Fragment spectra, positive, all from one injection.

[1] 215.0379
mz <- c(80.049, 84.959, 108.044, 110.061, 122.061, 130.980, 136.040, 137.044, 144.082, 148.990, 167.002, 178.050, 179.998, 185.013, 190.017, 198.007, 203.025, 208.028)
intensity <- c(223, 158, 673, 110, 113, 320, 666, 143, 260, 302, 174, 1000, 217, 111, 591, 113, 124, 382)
Probably not a sample metabolite as such: calcium adduct ion, CaC8H14NOCl+. Retention 1.7 min.

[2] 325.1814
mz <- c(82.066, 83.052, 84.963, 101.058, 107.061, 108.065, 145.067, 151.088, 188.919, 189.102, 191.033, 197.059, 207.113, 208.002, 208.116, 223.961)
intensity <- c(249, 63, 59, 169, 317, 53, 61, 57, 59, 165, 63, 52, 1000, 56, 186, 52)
ann <- c("C5H8N+", NA, NA, "C5H9O2+", "C6H7N2+", NA, NA, "C8H11N2O+", NA, "C11H13N2O+", NA, "C13H9O2+", "C11H15N2O2+", NA, NA, NA)
Ion formula probably C16H25N2O5+. Retention 2.3 min.

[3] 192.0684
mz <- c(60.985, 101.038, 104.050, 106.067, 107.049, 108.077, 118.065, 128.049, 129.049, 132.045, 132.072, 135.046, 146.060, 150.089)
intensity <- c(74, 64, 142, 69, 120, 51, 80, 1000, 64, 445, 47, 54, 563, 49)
Probably not a sample metabolite as such: calcium adduct ion, CaC7H12N4+. Retention 2.6 min.

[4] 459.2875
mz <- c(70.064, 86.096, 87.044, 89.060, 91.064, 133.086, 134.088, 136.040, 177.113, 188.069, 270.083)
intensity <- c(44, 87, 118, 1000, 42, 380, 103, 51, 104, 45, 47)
ann <- c(NA, NA, "C4H7O2+", "C4H9O2+", NA, "C6H13O3+", NA, NA, "C8H17O4+", NA, NA)
[M+H]+ of C20H42O11, probably decaethylene glycol, OCCOCCOCCOCCOCCOCCOCCOCCOCCOCCO. Class: Organooxygen compounds. Retention 3.1 min.
Possible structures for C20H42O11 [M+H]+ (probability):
- decaethylene glycol, OCCOCCOCCOCCOCCOCCOCCOCCOCCOCCO, p=0.82
- not listed, p=0.18

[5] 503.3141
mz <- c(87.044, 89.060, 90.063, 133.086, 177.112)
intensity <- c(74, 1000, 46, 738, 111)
ann <- c("C4H7O2+", "C4H9O2+", NA, "C6H13O3+", "C8H17O4+")
[M+H]+ of C22H46O12; best candidate, uncertain: undecaethylene glycol, OCCOCCOCCOCCOCCOCCOCCOCCOCCOCCOCCO. This scan alone may not settle the call. Retention 3.2 min.
Possible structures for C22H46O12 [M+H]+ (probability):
- undecaethylene glycol, OCCOCCOCCOCCOCCOCCOCCOCCOCCOCCOCCO, p=0.70
- not listed, p=0.30

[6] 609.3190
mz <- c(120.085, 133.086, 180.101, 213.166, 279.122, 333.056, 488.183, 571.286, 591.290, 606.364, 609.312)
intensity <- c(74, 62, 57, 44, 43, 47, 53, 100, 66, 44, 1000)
ann <- c(NA, "C6H13O3+", NA, NA, "C15H19O5+", NA, NA, NA, "C26H48NaO13+ (loss of H2O)", NA, "C26H50NaO14+ (precursor)")
Likely formula C26H50O14 ([M+Na]+, ion C26H50NaO14+). Another ion of the same compound would help confirm this. Retention 3.3 min.

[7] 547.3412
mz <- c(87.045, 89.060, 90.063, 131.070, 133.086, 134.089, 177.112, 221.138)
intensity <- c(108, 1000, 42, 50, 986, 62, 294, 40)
ann <- c("C4H7O2+", "C4H9O2+", NA, "C6H11O3+", "C6H13O3+", NA, "C8H17O4+", "C10H21O5+")
[M+H]+ of C24H50O13, probably dodecaethylene glycol, OCCOCCOCCOCCOCCOCCOCCOCCOCCOCCOCCOCCO. Class: Organooxygen compounds. Retention 3.3 min.
Possible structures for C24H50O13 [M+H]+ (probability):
- dodecaethylene glycol, OCCOCCOCCOCCOCCOCCOCCOCCOCCOCCOCCOCCO, p=0.83
- not listed, p=0.17

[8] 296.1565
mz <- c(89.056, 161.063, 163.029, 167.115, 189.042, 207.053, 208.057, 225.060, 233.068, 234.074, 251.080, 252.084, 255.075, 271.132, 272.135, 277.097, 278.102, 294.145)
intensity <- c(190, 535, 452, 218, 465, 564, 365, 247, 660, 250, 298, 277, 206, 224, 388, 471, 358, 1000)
Probably not a sample metabolite as such: calcium adduct ion, CaC11H30NO3S+. Retention 3.3 min.

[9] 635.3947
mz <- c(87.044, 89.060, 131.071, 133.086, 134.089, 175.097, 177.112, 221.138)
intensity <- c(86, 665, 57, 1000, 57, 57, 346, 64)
ann <- c("C4H7O2+", "C4H9O2+", "C6H11O3+", "C6H13O3+", NA, "C8H15O4+", "C8H17O4+", "C10H21O5+")
[M+H]+ of C28H58O15, probably HO-PEG14-OH, OCCOCCOCCOCCOCCOCCOCCOCCOCCOCCOCCOCCOCCOCCO. Retention 3.5 min.
Possible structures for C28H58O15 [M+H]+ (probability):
- HO-PEG14-OH, OCCOCCOCCOCCOCCOCCOCCOCCOCCOCCOCCOCCOCCOCCO, p=0.81
- not listed, p=0.19

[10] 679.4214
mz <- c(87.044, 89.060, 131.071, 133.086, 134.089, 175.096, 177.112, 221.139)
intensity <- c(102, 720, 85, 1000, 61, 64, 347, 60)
ann <- c("C4H7O2+", "C4H9O2+", "C6H11O3+", "C6H13O3+", NA, "C8H15O4+", "C8H17O4+", "C10H21O5+")
[M+H]+ of C30H62O16; best candidate, uncertain: HO-PEG15-OH, OCCOCCOCCOCCOCCOCCOCCOCCOCCOCCOCCOCCOCCOCCOCCO. This scan alone may not settle the call. Retention 3.5 min.
Possible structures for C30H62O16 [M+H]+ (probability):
- HO-PEG15-OH, OCCOCCOCCOCCOCCOCCOCCOCCOCCOCCOCCOCCOCCOCCOCCO, p=0.51
- not listed, p=0.49

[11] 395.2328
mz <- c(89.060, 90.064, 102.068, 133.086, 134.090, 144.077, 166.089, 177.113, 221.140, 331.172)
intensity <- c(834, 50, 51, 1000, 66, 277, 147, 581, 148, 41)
Probably not a sample metabolite as such: magnesium adduct ion, MgC18H33N3O5+. Retention 3.7 min.

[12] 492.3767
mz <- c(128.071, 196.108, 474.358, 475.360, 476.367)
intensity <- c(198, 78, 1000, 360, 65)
ann <- c("C6H10NO2+", NA, "C29H48NO4+ (loss of H2O)", NA, NA)
Likely formula C29H49NO5 ([M+H]+, ion C29H50NO5+). Class: Steroids and steroid derivatives. Retention 3.9 min.

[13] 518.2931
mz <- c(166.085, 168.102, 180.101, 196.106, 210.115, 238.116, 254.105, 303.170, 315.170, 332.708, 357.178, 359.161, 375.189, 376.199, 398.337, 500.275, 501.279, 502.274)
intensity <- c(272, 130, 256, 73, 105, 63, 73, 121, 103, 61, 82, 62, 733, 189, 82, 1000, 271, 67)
ann <- c("C9H12NO2+", "C9H14NO2+", "C10H14NO2+", NA, "C8H20NO3S+", NA, "C9H20NO5S+", "C17H28NaOS+", "C18H28NaOS+", NA, NA, "C19H28NaO3S+", NA, NA, "C25H45NNaO+", "C27H43NNaO4S+ (loss of H2O)", NA, NA)
Ion formula probably C27H45NNaO5S+. Another ion of the same compound would help confirm this. Retention 4.1 min.

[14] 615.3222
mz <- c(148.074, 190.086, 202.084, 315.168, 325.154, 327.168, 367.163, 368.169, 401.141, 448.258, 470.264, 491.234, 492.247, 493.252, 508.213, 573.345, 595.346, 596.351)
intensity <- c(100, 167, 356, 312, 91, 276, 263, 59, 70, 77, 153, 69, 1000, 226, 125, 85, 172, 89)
ann <- c(NA, "C11H12NO2+", NA, NA, NA, NA, NA, NA, NA, NA, NA, NA, NA, NA, NA, NA, NA, NA)
Likely formula C33H44N4O6 ([M+Na]+, ion C33H44N4NaO6+). Class: Tetrapyrroles and derivatives. Retention 4.1 min.
Possible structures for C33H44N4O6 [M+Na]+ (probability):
- Urobilinogen, CCC1=C(C)C(Cc2[nH]c(Cc3[nH]c(CC4NC(=O)C(C)=C4CC)c(C)c3CCC(=O)O)c(CCC(=O)O)c2C)NC1=O, p=0.48
- CCC1=C(C)C(Cc2[nH]c(Cc3[nH]c(CC4NC(=O)C(CC)=C4C)c(C)c3CCC(=O)O)c(CCC(=O)O)c2C)NC1=O, p=0.05
- not listed, p=0.47

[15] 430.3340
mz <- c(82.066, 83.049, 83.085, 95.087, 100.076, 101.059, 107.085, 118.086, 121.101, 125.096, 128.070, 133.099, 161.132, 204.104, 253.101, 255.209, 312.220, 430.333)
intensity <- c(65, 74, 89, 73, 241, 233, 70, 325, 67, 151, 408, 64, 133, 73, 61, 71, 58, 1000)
ann <- c("C5H8N+", "C5H7O+", "C6H11+", "C7H11+", "C5H10NO+", "C5H9O2+", "C8H11+", "C5H12NO2+", "C9H13+", "C8H13O+", "C6H10NO2+", "C10H13+", "C12H17+", NA, NA, "C19H27+", NA, "C27H44NO3+ (precursor)")
Ion formula probably C27H44NO3+. Retention 4.2 min.

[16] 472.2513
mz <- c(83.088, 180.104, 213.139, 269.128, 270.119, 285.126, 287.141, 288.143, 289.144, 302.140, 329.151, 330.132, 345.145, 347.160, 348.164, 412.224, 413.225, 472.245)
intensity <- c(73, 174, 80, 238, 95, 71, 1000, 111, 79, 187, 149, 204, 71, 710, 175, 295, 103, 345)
ann <- c(NA, NA, "C14H17N2+", "C16H17N2O2+", NA, NA, "C16H19N2O3+", NA, NA, "C17H20NO4+", NA, "C18H20NO5+", NA, NA, NA, "C23H30N3O4+ (loss of C2H4O2)", NA, "C25H34N3O6+ (precursor)")
Likely formula C25H33N3O6 ([M+H]+, ion C25H34N3O6+). Class: Tetrapyrroles and derivatives. Retention 4.4 min.

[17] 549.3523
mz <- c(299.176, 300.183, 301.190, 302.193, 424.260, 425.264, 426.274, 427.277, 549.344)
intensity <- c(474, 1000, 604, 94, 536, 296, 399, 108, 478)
ann <- c(NA, NA, NA, NA, NA, "C27H37O4+", NA, NA, NA)
Likely formula C32H44N4O4 ([M+H]+, ion C32H45N4O4+). Class: Tetrapyrroles and derivatives. This scan alone may not settle the call. Retention 4.6 min.

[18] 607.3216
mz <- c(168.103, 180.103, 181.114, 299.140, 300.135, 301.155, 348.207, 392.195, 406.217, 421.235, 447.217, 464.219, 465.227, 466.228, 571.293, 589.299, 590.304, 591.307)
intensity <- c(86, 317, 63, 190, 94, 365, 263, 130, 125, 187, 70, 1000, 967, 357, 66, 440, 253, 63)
ann <- c("C9H14NO2+", "C10H14NO2+", NA, NA, NA, NA, NA, "C23H26N3O3+", "C22H32NO6+", NA, NA, NA, NA, NA, "C33H39N4O5+ (loss of 2 H2O)", "C33H41N4O6+ (loss of H2O)", NA, NA)
Likely formula C33H42N4O7 ([M+H]+, ion C33H43N4O7+). This scan alone may not settle the call. Retention 4.7 min.

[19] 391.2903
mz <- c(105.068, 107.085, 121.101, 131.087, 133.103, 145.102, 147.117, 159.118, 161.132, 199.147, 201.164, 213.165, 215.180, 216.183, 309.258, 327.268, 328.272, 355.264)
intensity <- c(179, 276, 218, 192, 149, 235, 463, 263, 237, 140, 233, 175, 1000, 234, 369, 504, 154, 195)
ann <- c("C8H9+", "C8H11+", "C9H13+", NA, NA, "C11H13+", "C11H15+", NA, "C12H17+", "C15H19+", "C15H21+", "C16H21+", "C16H23+", NA, "C23H33+ (loss of CH6O4)", "C23H35O+ (loss of CH2O2 + H2O)", NA, "C24H35O2+ (loss of 2 H2O)")
Likely formula C24H38O4 ([M+H]+, ion C24H39O4+). Class: Steroids and steroid derivatives. Retention 5.4 min.
Possible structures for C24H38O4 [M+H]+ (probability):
- 3alpha,12beta-Dihydroxy-5beta-chol-9(11)-en-24-oic Acid, CC(CCC(=O)O)C1CCC2C3CCC4CC(O)CCC4(C)C3=CC(O)C12C, p=0.30
- 7beta-Hydroxy-12-oxo-5beta-cholan-24-oic Acid, CC(CCC(=O)O)C1CCC2C3C(O)CC4CCCCC4(C)C3CC(=O)C12C, p=0.08
- 3a,7k-chenodeoxy-cholic-acid, CC(CCC(=O)O)C1CCC2C3C(=O)CC4CC(O)CCC4(C)C3CCC12C, p=0.05
- CC(CC(O)C(=O)O)C1CCC2C3CCC4CCCCC4(C)C3CC(=O)C12C, p=0.04
- not listed, p=0.53

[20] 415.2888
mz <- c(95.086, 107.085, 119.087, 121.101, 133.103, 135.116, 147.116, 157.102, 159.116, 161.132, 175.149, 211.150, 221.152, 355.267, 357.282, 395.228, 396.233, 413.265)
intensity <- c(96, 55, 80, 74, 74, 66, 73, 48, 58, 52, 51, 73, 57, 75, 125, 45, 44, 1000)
Ion formula probably C26H39O4+. May be an in-source fragment. Retention 6.0 min.

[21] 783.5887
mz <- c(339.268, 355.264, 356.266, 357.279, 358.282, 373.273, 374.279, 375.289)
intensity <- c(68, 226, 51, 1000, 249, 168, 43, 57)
ann <- c("C24H35O+", "C24H35O2+", NA, "C24H37O2+", NA, "C24H37O3+", NA, "C24H39O3+")
Tentatively CC(CCC(=O)O)C1CCC2C3C(O)CC4CC(OC(=O)CCC(C)C5CCC6C7C(O)CC8CC(O)CCC8(C)C7CC(O)C56C)CCC4(C)C3CCC12C or a related isomer (C48H78O8, [M+H]+). Retention 6.0 min.
Possible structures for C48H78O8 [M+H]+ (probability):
- CC(CCC(=O)O)C1CCC2C3C(O)CC4CC(OC(=O)CCC(C)C5CCC6C7C(O)CC8CC(O)CCC8(C)C7CC(O)C56C)CCC4(C)C3CCC12C, p=0.38
- CC(CCC(=O)OC1CCC2(C)C(C1)CC(O)C1C2CC(O)C2(C)C(C(C)CCC(=O)O)CCC12)C1CCC2C3CCC4CC(O)CCC4(C)C3CC(O)C12C, p=0.10
- CC(CCC(=O)OC1CCC2(C)C(C1)CC(O)C1C2CC(O)C2(C)C(C(C)CCC(=O)O)CCC12)C1CCC2C3C(O)CC4CC(O)CCC4(C)C3CCC12C, p=0.07
- not listed, p=0.45

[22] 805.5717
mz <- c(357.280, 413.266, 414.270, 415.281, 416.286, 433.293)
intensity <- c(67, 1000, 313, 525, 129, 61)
ann <- c("C24H37O2+", NA, NA, NA, NA, NA)
Ion formula probably C48H78NaO8+. Another ion of the same compound would help confirm this. Retention 6.0 min.

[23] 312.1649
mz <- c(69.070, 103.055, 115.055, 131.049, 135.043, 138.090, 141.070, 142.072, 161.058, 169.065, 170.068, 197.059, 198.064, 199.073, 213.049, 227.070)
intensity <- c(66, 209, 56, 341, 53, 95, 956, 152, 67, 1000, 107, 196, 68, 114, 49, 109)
ann <- c("C5H9+", "C8H7+", NA, "C9H7O+", "C8H7O2+", "C8H12NO+", "C11H9+", NA, "C10H9O2+", "C12H9O+", NA, NA, NA, NA, NA, "C11H15O3S+ (loss of C5H11N)")
Ion formula probably C16H26NO3S+. Retention 6.0 min.

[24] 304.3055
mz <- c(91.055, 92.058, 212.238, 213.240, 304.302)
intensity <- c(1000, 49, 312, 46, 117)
ann <- c("C7H7+", NA, "C14H30N+ (loss of C7H8)", NA, NA)
Ion formula probably C21H38N+. Retention 6.3 min.

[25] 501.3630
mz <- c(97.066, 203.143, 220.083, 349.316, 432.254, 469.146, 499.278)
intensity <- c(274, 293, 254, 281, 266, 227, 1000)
Ion formula probably C29H50NaO5+. Another ion of the same compound would help confirm this. Retention 6.7 min.

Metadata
Organism or sample type: Homo sapiens
MS platform: maXis
Study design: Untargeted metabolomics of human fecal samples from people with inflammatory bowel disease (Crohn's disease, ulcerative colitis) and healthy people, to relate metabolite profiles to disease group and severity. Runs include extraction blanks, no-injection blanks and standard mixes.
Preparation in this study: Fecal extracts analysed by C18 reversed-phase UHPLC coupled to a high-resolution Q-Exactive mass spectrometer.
Run details: clinical group: ulcerative colitis; material: feces
Study: IBD Severity Part 2 Human Samples
Repository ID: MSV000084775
